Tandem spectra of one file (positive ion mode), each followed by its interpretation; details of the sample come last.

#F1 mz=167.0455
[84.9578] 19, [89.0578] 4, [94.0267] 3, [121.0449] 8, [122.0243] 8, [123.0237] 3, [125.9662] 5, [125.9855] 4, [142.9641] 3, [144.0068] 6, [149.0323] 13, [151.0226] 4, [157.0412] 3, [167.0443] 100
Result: Ion formula C7H7N2O3+; adduct and structure open. A better scan would help confirm this. tR 61 s.

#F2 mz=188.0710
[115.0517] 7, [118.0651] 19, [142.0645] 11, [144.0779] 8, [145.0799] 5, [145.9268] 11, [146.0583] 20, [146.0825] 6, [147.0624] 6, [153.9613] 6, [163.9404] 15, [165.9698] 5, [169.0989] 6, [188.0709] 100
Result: Tentative composition C11H10NO2+. tR 88 s.

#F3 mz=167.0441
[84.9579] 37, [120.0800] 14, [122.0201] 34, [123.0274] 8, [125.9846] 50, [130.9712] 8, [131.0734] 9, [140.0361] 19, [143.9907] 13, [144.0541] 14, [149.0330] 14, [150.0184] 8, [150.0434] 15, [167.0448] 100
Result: Precursor loses H2O to 149.0330. Formula: undetermined. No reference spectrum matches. tR 60 s.

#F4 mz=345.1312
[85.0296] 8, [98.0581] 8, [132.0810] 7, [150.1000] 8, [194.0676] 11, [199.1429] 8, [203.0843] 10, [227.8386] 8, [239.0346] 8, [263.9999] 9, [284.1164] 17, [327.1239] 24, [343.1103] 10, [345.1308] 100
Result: Tentative composition C17H22NaO6+. tR 89 s.

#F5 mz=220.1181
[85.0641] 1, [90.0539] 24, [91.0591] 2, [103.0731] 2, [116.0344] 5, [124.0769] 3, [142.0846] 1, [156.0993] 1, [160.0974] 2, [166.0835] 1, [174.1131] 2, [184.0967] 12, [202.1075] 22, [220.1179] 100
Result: [M+H]+ of C9H17NO5, probably pantothenic acid, CC(C)(CO)C(O)C(=O)NCCC(=O)O. tR 49 s.
Possible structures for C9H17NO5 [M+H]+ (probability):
  pantothenic acid, CC(C)(CO)C(O)C(=O)NCCC(=O)O (0.83)
  something else (0.17)
Peak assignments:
  85.0641 C5H9O+
  90.0539 C3H8NO2+
  116.0344 C4H6NO3+
  184.0967 C9H14NO3+
  202.1075 C9H16NO4+

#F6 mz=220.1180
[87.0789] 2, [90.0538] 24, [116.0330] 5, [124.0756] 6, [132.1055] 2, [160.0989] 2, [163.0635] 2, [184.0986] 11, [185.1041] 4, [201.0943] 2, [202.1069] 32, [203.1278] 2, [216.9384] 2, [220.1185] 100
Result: [M+H]+ of C9H17NO5, probably pantothenic acid, CC(C)(CO)C(O)C(=O)NCCC(=O)O. Class: Organooxygen compounds. A better scan would help confirm this. tR 48 s.
Possible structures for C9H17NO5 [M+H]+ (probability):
  pantothenic acid, CC(C)(CO)C(O)C(=O)NCCC(=O)O (0.86)
  something else (0.14)
Peak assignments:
  90.0538 C3H8NO2+
  116.0330 C4H6NO3+
  124.0756 C7H10NO+
  202.1069 C9H16NO4+
  220.1185 precursor

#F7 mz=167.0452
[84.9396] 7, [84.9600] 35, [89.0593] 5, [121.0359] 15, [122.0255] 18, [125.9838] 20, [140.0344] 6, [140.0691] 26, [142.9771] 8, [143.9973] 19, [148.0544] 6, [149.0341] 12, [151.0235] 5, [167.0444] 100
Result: Ion formula C7H7N2O3+; adduct and structure open. A better scan would help confirm this. tR 62 s.

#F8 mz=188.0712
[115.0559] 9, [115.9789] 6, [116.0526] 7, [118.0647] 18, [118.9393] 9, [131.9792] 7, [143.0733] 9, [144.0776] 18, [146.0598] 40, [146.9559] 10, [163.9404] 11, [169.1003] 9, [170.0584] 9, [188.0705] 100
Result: Tentative composition C11H10NO2+. tR 87 s.

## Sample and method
Organism: Homo sapiens
MS platform: maXis
Study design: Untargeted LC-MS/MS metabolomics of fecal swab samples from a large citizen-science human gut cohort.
Clinical group: unhealthy (not otherwise specified)
Material: feces
Extract: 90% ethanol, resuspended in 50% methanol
Study: AmericanGut3K dataset
Tags: Fecal
